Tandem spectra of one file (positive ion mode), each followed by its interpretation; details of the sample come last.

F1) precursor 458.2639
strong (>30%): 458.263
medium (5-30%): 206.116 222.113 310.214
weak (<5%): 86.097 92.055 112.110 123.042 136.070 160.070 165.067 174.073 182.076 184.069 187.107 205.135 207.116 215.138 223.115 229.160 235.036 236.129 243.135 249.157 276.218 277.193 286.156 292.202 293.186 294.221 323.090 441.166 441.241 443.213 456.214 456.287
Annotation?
Ion formula probably C25H36N3O5+. Estimated probability 0.57. Observed at 145 s.
Peaks:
- 86.097 C5H12N+
- 123.042 C5H5N3O+•
- 136.070 C3H10N3O3+
- 182.076 C4H12N3O5+
- 187.107 C8H15N2O3+
- 206.116 C12H16NO2+
- 207.116 C16H15+
- 215.138 C10H19N2O3+
- 222.113 C12H16NO3+
- 236.129 C16H16N2+•
- 243.135 C14H17N3O+•
- 276.218 C14H30NO4+
- 277.193 C21H25+
- 286.156 C18H22O3+•
- 293.186 C16H25N2O3+
- 294.221 C21H28N+
- 310.214 C21H28NO+
- 458.263 C25H36N3O5+ precursor

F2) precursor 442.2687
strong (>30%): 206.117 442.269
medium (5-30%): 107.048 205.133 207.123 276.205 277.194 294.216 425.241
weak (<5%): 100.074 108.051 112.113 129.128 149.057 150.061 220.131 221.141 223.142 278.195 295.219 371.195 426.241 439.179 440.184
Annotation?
Likely formula C25H35N3O4 ([M+H]+, ion C25H36N3O4+). Estimated probability 0.87. Observed at 149 s.
Candidates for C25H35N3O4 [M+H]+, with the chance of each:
- NCCCCN(CCCNC(=O)CCc1ccc(O)cc1)C(=O)CCc1ccc(O)cc1 (in silico) (0.11)
- O=C(CCc1ccc(O)cc1)NCCCCNCCCNC(=O)CCc1ccc(O)cc1 (in silico) (0.05)
- other (0.84)
Peaks:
- 107.048 C7H7O+
- 112.113 C7H14N+
- 205.133 C12H17N2O+
- 206.117 C12H16NO2+
- 276.205 C16H26N3O+
- 277.194 C21H25+
- 294.216 C16H28N3O2+
- 425.241 C25H33N2O4+ (loss of NH3)
- 442.269 C25H36N3O4+ precursor

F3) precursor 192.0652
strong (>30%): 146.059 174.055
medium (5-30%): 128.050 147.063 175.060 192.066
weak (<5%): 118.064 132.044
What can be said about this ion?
Likely (2-oxo-2,3-dihydro-1H-indol-3-yl)acetic acid, O=C(O)CC1C(O)=Nc2ccccc21 (C10H9NO3, [M+H]+). Estimated probability 0.78. Observed at 139 s.
Candidates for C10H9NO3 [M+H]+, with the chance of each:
- (2-oxo-2,3-dihydro-1H-indol-3-yl)acetic acid, O=C(O)CC1C(O)=Nc2ccccc21 (0.78)
- 4-hydroxy-1,2-dihydroquinoline-2-carboxylic acid, O=C(O)C1C=C(O)c2ccccc2N1 (0.03)
- other (0.19)
Peaks:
- 132.044 C8H6NO+ from *C1C(O)=Nc2ccccc21
- 146.059 C9H8NO+ (loss of CH2O2)
- 174.055 C10H8NO2+ (loss of H2O)
- 192.066 C10H10NO3+ precursor

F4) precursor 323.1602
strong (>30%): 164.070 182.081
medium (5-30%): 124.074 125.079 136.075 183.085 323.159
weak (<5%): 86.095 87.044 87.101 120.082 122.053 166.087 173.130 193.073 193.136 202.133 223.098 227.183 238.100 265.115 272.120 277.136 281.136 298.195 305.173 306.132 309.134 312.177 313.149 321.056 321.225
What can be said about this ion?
Ion formula probably C16H23N2O5+. Estimated probability 0.51. Observed at 152 s.
Peaks:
- 136.075 C8H10NO+
- 164.070 C9H10NO2+
- 182.081 C9H12NO3+
- 323.159 C16H23N2O5+ precursor

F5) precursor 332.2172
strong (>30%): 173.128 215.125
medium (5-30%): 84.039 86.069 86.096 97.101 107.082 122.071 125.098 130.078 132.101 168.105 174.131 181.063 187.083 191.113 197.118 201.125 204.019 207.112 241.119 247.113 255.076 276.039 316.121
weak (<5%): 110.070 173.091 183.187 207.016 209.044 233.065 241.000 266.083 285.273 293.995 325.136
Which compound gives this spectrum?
Ion formula probably C15H30N3O5+. This scan alone may not settle the call. Estimated probability 0.73. Observed at 147 s.
Candidates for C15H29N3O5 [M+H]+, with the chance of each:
- Ser-Leu-Leu, CC(C)CC(NC(=O)C(CC(C)C)NC(=O)C(N)CO)C(=O)O (0.14)
- Ser-Ile-Ile, CCC(C)C(NC(=O)C(NC(=O)C(N)CO)C(C)CC)C(=O)O (0.08)
- Ser-Ile-Leu, CCC(C)C(NC(=O)C(N)CO)C(=O)NC(CC(C)C)C(=O)O (0.06)
- Thr-Val-Ile, CCC(C)C(NC(=O)C(NC(=O)C(N)C(C)O)C(C)C)C(=O)O (0.05)
- Thr-Val-Leu, CC(C)CC(NC(=O)C(NC(=O)C(N)C(C)O)C(C)C)C(=O)O (0.04)
- other (0.63)
Peaks:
- 86.096 C5H12N+
- 97.101 C7H13+
- 107.082 C3H11N2O2+
- 122.071 C6H8N3+
- 132.101 C6H14NO2+
- 173.091 C7H13N2O3+
- 173.128 C8H17N2O2+
- 181.063 C13H9O+
- 201.125 C12H15N3+•

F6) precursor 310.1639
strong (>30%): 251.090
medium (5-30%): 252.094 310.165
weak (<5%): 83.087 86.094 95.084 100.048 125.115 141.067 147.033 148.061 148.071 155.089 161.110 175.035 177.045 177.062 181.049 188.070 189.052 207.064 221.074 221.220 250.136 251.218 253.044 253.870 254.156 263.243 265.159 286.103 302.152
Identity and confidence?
Ion formula probably C16H24NO5+. This scan alone may not settle the call. Estimated probability 0.86. Observed at 142 s.
Peaks:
- 251.090 C13H15O5+ (loss of C3H9N)
- 310.165 C16H24NO5+ precursor

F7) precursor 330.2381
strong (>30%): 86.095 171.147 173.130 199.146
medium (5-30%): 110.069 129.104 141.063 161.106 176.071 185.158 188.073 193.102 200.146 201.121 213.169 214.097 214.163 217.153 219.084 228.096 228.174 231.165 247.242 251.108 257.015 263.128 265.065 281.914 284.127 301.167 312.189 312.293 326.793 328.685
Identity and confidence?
Ion formula probably C16H32N3O4+. This scan alone may not settle the call. Much of the strong signal is not assigned to this ion. Observed at 146 s.

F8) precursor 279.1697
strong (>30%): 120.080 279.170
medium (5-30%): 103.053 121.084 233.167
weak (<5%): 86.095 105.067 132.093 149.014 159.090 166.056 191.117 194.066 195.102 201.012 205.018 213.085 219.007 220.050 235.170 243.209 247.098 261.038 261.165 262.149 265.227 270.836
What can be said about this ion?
Likely formula C15H22N2O3 ([M+H]+, ion C15H23N2O3+). This scan alone may not settle the call. Estimated probability 0.87. Observed at 143 s.
Candidates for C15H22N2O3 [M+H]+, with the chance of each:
- H-Phe-Leu-OH, CC(C)CC(NC(=O)C(N)Cc1ccccc1)C(=O)O (0.16)
- Phenylalanylisoleucine, CCC(C)C(NC(=O)C(N)Cc1ccccc1)C(=O)O (0.05)
- other (0.79)
Peaks:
- 120.080 C8H10N+
- 279.170 C15H23N2O3+ precursor

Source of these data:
Species: Homo sapiens
MS platform: maXis
Run details: extract: methanol-water (1:1); clinical group: liver cirrhosis; material: feces; method: reverse phase C18, ESI positive, maXis II
Data set: twin study
